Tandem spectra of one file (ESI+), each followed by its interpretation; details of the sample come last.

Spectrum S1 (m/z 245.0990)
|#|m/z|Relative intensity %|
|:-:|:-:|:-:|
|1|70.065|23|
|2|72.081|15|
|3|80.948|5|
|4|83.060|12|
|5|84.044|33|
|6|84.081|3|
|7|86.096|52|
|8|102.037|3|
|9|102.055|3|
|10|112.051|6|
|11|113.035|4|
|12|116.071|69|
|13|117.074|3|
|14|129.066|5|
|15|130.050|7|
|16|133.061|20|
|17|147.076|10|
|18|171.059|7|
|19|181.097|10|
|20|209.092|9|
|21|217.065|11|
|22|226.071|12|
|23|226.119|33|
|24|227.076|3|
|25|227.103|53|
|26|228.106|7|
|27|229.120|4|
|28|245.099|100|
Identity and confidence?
By mass alone: 129.066 C5H9N2O2+, 116.071 C5H10NO2+, 113.035 C4H5N2O2+, 112.051 C4H6N3O+, 86.096 C5H12N+. RT 21 s.

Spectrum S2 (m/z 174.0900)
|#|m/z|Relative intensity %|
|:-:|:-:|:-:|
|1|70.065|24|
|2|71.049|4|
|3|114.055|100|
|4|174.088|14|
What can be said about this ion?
C6H12N3O3+; most likely C6H11N3O3 as [M+H]+. No structure assigned. RT 18 s.
Candidates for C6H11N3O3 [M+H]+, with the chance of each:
2-oxoarginine, N=C(N)NCCCC(=O)C(=O)O (26%)
5-(hydrazinylmethylideneamino)-2-oxopentanoic acid, NN=CNCCCC(=O)C(=O)O (6%)
other (68%)
Annotated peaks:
m/z 174.088 precursor
m/z 114.055 C5H8NO2+
m/z 71.049 C4H7O+
m/z 70.065 C4H8N+

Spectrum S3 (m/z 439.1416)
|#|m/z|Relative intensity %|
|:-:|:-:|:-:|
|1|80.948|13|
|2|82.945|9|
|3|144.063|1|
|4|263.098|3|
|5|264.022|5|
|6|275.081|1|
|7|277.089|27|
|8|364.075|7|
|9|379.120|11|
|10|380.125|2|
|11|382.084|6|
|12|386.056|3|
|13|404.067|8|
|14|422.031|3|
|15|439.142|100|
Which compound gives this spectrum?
Ion formula probably C15H28NaO13+. RT 20 s.

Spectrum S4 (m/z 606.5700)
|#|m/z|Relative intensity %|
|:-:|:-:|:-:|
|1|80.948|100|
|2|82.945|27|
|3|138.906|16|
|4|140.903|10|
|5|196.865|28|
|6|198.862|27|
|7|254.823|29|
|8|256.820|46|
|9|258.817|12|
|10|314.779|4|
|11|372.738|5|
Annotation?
Likely inorganic or metal-containing ion. RT 18 s.

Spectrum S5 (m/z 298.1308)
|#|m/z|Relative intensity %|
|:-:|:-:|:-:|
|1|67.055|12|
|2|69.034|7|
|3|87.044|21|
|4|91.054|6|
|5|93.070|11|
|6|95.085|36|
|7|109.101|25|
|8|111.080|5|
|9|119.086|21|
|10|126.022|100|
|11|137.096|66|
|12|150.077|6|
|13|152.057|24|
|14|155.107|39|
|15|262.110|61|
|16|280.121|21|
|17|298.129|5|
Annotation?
C11H24NO6S+; most likely C11H23NO6S as [M+H]+. No structure assigned. RT 29 s.
Annotated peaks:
m/z 298.129 precursor
m/z 280.121 C11H22NO5S+
m/z 262.110 C11H20NO4S+
m/z 155.107 C9H15O2+
m/z 137.096 C9H13O+
m/z 126.022 C2H8NO3S+
m/z 119.086 C9H11+
m/z 111.080 C7H11O+
m/z 109.101 C8H13+
m/z 95.085 C7H11+
m/z 93.070 C7H9+
m/z 91.054 C7H7+
m/z 87.044 C4H7O2+
m/z 69.034 C4H5O+
m/z 67.055 C5H7+

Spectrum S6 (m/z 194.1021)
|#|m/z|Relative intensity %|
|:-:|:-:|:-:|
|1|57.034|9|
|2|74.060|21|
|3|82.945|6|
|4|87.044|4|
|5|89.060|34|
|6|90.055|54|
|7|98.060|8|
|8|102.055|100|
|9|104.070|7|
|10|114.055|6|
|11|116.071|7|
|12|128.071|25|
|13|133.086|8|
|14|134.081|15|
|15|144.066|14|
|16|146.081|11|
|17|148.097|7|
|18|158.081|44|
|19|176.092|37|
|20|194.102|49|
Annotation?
[M+H]+ of C7H15NO5; a weak lead is CC(NCC(O)C(O)CO)C(=O)O or something close to it. RT 18 s.
Candidates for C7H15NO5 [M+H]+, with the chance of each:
CC(NCC(O)C(O)CO)C(=O)O (48%)
other (52%)
Annotated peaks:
m/z 194.102 precursor
m/z 176.092 C7H14NO4+
m/z 158.081 C7H12NO3+
m/z 148.097 C6H14NO3+
m/z 146.081 C6H12NO3+
m/z 144.066 C6H10NO3+
m/z 134.081 C5H12NO3+
m/z 133.086 C6H13O3+
m/z 128.071 C6H10NO2+
m/z 116.071 C5H10NO2+
m/z 114.055 C5H8NO2+
m/z 104.070 C4H10NO2+
m/z 102.055 C4H8NO2+
m/z 98.060 C5H8NO+
m/z 90.055 C3H8NO2+
m/z 89.060 C4H9O2+
m/z 87.044 C4H7O2+
m/z 74.060 C3H8NO+
m/z 57.034 C3H5O+

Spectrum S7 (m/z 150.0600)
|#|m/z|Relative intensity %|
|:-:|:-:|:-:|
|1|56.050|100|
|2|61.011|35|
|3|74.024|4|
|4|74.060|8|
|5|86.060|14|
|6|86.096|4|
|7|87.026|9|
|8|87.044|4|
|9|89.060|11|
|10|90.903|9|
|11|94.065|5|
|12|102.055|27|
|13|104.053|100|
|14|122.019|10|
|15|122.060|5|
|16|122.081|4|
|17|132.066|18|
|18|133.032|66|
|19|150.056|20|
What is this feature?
C5H12NO2S+; most likely C5H11NO2S as [M+H]+. No structure assigned. Likely class: Carboxylic acids and derivatives. RT 22 s.
Candidates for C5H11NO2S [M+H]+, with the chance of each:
Methionine, CSCCC(N)C(=O)O (14%)
other (86%)
Annotated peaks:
m/z 133.032 C5H9O2S+
m/z 104.053 C4H10NS+
m/z 102.055 C4H8NO2+
m/z 89.060 C4H9O2+
m/z 87.044 C4H7O2+
m/z 87.026 C4H7S+
m/z 86.096 C5H12N+
m/z 86.060 C4H8NO+
m/z 74.060 C3H8NO+
m/z 74.024 C2H4NO2+
m/z 61.011 C2H5S+
m/z 56.050 C3H6N+

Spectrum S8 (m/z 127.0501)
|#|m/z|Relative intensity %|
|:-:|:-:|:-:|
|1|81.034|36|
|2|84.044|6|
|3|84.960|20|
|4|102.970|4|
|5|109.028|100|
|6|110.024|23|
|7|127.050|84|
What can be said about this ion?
Ion formula C5H7N2O2+; adduct and structure open. This scan alone may not settle the call. RT 25 s.

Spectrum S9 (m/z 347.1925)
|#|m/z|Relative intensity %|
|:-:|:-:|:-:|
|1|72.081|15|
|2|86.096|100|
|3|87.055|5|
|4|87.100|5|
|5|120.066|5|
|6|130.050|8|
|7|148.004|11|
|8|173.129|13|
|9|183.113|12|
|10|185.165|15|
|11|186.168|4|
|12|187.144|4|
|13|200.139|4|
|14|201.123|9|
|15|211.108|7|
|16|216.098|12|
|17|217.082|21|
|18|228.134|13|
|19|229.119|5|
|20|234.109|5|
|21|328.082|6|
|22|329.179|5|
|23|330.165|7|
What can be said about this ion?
[M+H]+ of C14H26N4O6; a weak lead is Ile-Asn-Thr, CCC(C)C(N)C(=O)NC(CC(N)=O)C(=O)NC(C(=O)O)C(C)O or something close to it. RT 30 s.
Candidates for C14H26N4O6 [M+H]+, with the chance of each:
Ile-Asn-Thr, CCC(C)C(N)C(=O)NC(CC(N)=O)C(=O)NC(C(=O)O)C(C)O (42%)
Leu-Asn-Thr, CC(C)CC(N)C(=O)NC(CC(N)=O)C(=O)NC(C(=O)O)C(C)O (7%)
other (51%)
Annotated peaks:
m/z 330.165 C14H24N3O6+
m/z 234.109 C8H16N3O5+
m/z 229.119 C10H17N2O4+
m/z 228.134 C10H18N3O3+
m/z 217.082 C8H13N2O5+
m/z 216.098 C8H14N3O4+
m/z 211.108 C10H15N2O3+
m/z 201.123 C9H17N2O3+
m/z 200.139 C9H18N3O2+
m/z 187.144 C9H19N2O2+
m/z 185.165 C10H21N2O+
m/z 183.113 C9H15N2O2+
m/z 173.129 C8H17N2O2+
m/z 130.050 C5H8NO3+
m/z 120.066 C4H10NO3+
m/z 87.055 C3H7N2O+
m/z 86.096 C5H12N+
m/z 72.081 C4H10N+

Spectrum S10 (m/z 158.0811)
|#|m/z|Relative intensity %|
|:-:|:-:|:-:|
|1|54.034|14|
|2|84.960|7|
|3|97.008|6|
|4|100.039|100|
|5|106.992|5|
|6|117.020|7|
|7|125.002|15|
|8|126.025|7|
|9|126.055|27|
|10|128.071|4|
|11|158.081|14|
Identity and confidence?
C7H12NO3+; most likely C7H11NO3 as [M+H]+. No structure assigned. This scan alone may not settle the call. RT 22 s.
Annotated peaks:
m/z 158.081 precursor
m/z 128.071 C6H10NO2+
m/z 126.055 C6H8NO2+
m/z 100.039 C4H6NO2+
m/z 54.034 C3H4N+

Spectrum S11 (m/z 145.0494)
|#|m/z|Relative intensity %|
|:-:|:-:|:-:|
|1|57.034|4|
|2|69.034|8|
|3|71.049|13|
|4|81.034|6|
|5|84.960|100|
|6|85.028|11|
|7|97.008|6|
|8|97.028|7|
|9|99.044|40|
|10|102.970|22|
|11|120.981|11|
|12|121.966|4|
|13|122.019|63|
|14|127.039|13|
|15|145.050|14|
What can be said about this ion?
Ion formula probably C6H9O4+. Much of the strong signal is not assigned to this ion. RT 28 s.

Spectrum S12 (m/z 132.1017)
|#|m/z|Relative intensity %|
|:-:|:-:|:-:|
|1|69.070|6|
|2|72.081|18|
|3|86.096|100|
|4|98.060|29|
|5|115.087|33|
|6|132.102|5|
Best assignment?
[M+H]+ of C6H13NO2; a weak lead is Leucine, CC(C)CC(N)C(=O)O or something close to it. RT 18 s.
Candidates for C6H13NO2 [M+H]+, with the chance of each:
Leucine, CC(C)CC(N)C(=O)O (52%)
Isoleucine, CCC(C)C(N)C(=O)O (9%)
other (39%)
Annotated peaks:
m/z 132.102 precursor
m/z 98.060 C5H8NO+
m/z 86.096 C5H12N+
m/z 72.081 C4H10N+
m/z 69.070 C5H9+

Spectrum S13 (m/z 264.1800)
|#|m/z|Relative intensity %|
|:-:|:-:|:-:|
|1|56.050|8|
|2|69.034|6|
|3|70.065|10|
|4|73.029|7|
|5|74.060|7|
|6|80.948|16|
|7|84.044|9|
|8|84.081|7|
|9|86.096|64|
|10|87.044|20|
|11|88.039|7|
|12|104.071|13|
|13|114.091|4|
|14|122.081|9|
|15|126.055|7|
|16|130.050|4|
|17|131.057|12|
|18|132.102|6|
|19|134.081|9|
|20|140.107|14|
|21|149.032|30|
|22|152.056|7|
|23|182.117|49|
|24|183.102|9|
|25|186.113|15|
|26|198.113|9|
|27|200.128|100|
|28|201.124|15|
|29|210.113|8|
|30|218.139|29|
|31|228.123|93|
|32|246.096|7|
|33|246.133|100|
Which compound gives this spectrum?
Ion formula probably C12H26NO5+. This scan alone may not settle the call. RT 24 s.
Annotated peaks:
m/z 218.139 C10H20NO4+
m/z 200.128 C10H18NO3+
m/z 198.113 C10H16NO3+
m/z 186.113 C9H16NO3+
m/z 183.102 C10H15O3+
m/z 182.117 C10H16NO2+
m/z 140.107 C8H14NO+
m/z 134.081 C5H12NO3+
m/z 132.102 C6H14NO2+
m/z 130.050 C5H8NO3+
m/z 126.055 C6H8NO2+
m/z 122.081 C4H12NO3+
m/z 114.091 C6H12NO+
m/z 104.071 C4H10NO2+
m/z 88.039 C3H6NO2+
m/z 87.044 C4H7O2+
m/z 86.096 C5H12N+
m/z 84.081 C5H10N+
m/z 84.044 C4H6NO+
m/z 74.060 C3H8NO+
m/z 73.029 C3H5O2+
m/z 70.065 C4H8N+
m/z 69.034 C4H5O+
m/z 56.050 C3H6N+

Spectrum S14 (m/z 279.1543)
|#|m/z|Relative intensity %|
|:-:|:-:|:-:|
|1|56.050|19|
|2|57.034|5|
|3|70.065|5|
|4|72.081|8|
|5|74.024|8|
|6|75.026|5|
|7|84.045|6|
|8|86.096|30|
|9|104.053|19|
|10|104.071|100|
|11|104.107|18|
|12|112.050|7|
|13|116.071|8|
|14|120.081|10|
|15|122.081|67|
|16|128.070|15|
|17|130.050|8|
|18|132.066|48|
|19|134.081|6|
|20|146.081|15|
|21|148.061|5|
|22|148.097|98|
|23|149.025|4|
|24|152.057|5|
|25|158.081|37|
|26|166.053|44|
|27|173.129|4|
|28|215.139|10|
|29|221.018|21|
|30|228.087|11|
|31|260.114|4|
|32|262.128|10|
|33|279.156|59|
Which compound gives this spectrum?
C11H23N2O6+; most likely C11H22N2O6 as [M+H]+. No structure assigned. RT 22 s.
Annotated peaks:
m/z 279.156 precursor
m/z 262.128 C11H20NO6+
m/z 215.139 C10H19N2O3+
m/z 173.129 C8H17N2O2+
m/z 158.081 C7H12NO3+
m/z 148.097 C6H14NO3+
m/z 148.061 C5H10NO4+
m/z 146.081 C6H12NO3+
m/z 134.081 C5H12NO3+
m/z 132.066 C5H10NO3+
m/z 130.050 C5H8NO3+
m/z 128.070 C6H10NO2+
m/z 122.081 C4H12NO3+
m/z 120.081 C8H10N+
m/z 116.071 C5H10NO2+
m/z 104.107 C5H14NO+
m/z 104.071 C4H10NO2+
m/z 86.096 C5H12N+
m/z 84.045 C4H6NO+
m/z 74.024 C2H4NO2+
m/z 72.081 C4H10N+
m/z 70.065 C4H8N+
m/z 57.034 C3H5O+
m/z 56.050 C3H6N+

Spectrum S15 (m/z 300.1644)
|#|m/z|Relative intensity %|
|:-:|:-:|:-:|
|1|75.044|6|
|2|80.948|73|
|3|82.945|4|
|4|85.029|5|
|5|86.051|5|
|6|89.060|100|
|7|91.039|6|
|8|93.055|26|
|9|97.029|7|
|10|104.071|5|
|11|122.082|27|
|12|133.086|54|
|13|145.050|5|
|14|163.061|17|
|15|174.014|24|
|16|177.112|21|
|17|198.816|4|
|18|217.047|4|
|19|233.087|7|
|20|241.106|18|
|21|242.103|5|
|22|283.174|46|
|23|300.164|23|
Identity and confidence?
By mass alone: 133.086 C6H13O3+, 122.082 C4H12NO3+, 104.071 C4H10NO2+, 97.029 C5H5O2+, 93.055 C3H9O3+, 91.039 C3H7O3+, 89.060 C4H9O2+, 85.029 C4H5O2+, 75.044 C3H7O2+. RT 20 s.

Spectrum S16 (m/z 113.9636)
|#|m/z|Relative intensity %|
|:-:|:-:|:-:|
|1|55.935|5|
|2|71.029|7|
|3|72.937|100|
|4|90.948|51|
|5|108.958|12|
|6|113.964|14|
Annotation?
Reads as iron adduct ion (FeC2H4NO+). RT 27 s.

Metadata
Source given for the study: environmental samples
Mass spectrometer: Q Exactive
Preparation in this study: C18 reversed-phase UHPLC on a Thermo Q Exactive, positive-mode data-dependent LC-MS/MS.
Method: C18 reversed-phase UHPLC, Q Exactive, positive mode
Data set: EMP 500 Metabolomics
Keywords: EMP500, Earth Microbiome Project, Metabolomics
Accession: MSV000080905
